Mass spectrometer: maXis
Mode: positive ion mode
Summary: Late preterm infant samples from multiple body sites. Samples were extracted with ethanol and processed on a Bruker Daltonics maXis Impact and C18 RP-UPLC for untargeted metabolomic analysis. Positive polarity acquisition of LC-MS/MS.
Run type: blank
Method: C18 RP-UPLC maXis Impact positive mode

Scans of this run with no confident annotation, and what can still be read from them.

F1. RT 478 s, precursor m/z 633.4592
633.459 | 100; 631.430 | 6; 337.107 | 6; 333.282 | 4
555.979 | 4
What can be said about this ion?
Tentative composition C32H66NaO10+. This ion alone may not settle the call.

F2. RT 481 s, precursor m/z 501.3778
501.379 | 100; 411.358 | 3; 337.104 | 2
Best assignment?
Tentative composition C26H54NaO7+. This ion alone may not settle the call.

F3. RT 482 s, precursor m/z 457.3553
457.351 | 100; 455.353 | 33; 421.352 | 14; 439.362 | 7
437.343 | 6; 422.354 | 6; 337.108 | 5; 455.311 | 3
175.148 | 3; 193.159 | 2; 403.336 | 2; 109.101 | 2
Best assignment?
Tentative composition C30H47O3+. The selected precursor is its M+2 isotope peak. Estimated probability 0.56.

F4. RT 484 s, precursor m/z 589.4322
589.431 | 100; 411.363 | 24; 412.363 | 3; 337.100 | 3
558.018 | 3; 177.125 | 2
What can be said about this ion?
Tentatively CCCCCCCCCCCCCCOCCOCCOCCOCCOCCOCCOCCOCCO or a related isomer (C30H62O9, [M+Na]+). This ion alone may not settle the call. Estimated probability 0.52.

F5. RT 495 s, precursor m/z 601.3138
601.314 | 100 = C28H51NaO10P+ precursor; 315.097 | 40; 545.250 | 17 = C24H43NaO10P+; 527.239 | 16 = C24H41NaO9P+
259.035 | 15; 179.068 | 15 = C8H12NaO3+; 499.246 | 9; 471.176 | 8 = C20H33NaO9P+
546.255 | 5; 316.101 | 5; 501.256 | 4; 177.029 | 4 = C4H11NaO4P+
528.243 | 4; 443.182 | 3 = C19H33NaO8P+; 427.184 | 2 = C19H33NaO7P+; 500.249 | 2
472.177 | 2; 260.038 | 2; 445.196 | 2
What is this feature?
Ion C28H51NaO10P+, likely [M+Na]+ of C28H51O10P; structure open. A better scan would help confirm this. Estimated probability 0.78.

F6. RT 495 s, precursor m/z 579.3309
262.995 | 100 = C8H8O8P+; 180.989 | 49 = C4H6O6P+; 234.999 | 34 = C7H8O7P+; 244.984 | 19 = C8H6O7P+
319.058 | 17; 263.999 | 14; 219.005 | 9 = C7H8O6P+; 216.990 | 8 = C7H6O6P+
237.052 | 8; 152.995 | 8 = C3H6O5P+; 162.979 | 7 = C4H4O5P+; 449.198 | 6 = C20H34O9P+
199.000 | 6 = C4H8O7P+; 393.132 | 5 = C16H26O9P+; 375.123 | 4
Best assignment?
Ion C28H52O10P+, likely [M+H]+ of C28H51O10P; structure open. A better scan would help confirm this. Estimated probability 0.76.
Ranked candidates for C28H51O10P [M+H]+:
  0.13 CCCCOC(=O)CC(C(=O)OCCCC)P(=O)(OCCCC)C(CC(=O)OCCCC)C(=O)OCCCC (in silico)
  0.87 not listed

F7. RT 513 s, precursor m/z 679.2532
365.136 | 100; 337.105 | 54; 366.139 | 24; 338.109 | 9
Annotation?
Candidate ion formulas, none certain: C40H39O10+ (91% of fragment height).

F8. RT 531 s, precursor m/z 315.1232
149.059 | 100 = C9H9O2+; 105.034 | 32 = C7H5O+; 313.331 | 13; 150.063 | 12
312.323 | 7
Identity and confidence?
Likely Diethylene glycol dibenzoate, O=C(OCCOCCOC(=O)c1ccccc1)c1ccccc1 or a close isomer (C18H18O5, [M+H]+). Estimated probability 0.88.
Ranked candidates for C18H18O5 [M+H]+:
  0.42 Diethylene glycol dibenzoate, O=C(OCCOCCOC(=O)c1ccccc1)c1ccccc1
  0.58 not listed
